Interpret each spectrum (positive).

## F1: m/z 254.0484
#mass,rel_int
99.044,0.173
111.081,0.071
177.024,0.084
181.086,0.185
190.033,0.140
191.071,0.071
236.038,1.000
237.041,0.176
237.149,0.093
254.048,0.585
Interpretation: Ion formula C11H12NO4S+; adduct and structure open. This scan alone may not settle the call. Estimated probability 0.93. RT = 155 s.
Assigned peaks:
  254.048 = precursor
  236.038 = C11H10NO3S+
  191.071 = C11H11O3+
  190.033 = C10H8NOS+
  99.044 = C5H7O2+

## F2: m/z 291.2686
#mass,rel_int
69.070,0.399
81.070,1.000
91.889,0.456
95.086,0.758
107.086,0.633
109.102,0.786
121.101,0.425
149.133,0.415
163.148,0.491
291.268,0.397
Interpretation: Ion C20H35O+, likely [M+H]+ of C20H34O; structure open. Estimated probability 0.70. RT = 341 s.
Assigned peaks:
  291.268 = precursor
  163.148 = C12H19+
  149.133 = C11H17+
  121.101 = C9H13+
  109.102 = C8H13+
  107.086 = C8H11+
  95.086 = C7H11+
  81.070 = C6H9+
  69.070 = C5H9+
Candidates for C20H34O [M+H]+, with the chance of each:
  Geranyl-linalool, C=CC(C)(O)CCC=C(C)CCC=C(C)CCC=C(C)C 14%
  none of these 86%

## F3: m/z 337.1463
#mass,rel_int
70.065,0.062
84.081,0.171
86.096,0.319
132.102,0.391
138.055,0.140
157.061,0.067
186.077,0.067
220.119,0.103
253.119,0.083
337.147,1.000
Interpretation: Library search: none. No formula scored well. Fragments with one fitting formula: 132.102 C6H14NO2+, 86.096 C5H12N+, 84.081 C5H10N+, 70.065 C4H8N+. RT = 21 s

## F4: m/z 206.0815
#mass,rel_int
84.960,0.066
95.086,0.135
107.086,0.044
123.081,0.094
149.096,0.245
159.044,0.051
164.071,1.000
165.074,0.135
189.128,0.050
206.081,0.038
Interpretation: Tentative composition C11H12NO3+. Estimated probability 0.63. RT = 140 s.
Assigned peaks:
  206.081 = precursor
  164.071 = C9H10NO2+
  159.044 = C10H7O2+
  123.081 = C8H11O+
  107.086 = C8H11+

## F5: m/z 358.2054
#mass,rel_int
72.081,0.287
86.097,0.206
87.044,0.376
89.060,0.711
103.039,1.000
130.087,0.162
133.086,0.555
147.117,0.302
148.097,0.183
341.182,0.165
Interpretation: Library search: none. Ranked ion formulas (unconfirmed): C18H32NO4S+ 0.46. Fragments with one fitting formula: 148.097 C6H14NO3+, 147.117 C11H15+, 133.086 C6H13O3+, 130.087 C6H12NO2+, 103.039 C4H7O3+, 89.060 C4H9O2+, 87.044 C4H7O2+, 86.097 C5H12N+, 72.081 C4H10N+. RT = 137 s

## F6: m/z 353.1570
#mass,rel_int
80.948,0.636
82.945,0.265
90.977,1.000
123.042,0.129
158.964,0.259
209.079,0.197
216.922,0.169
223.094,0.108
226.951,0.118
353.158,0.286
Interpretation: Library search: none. No formula scored well. RT = 426 s

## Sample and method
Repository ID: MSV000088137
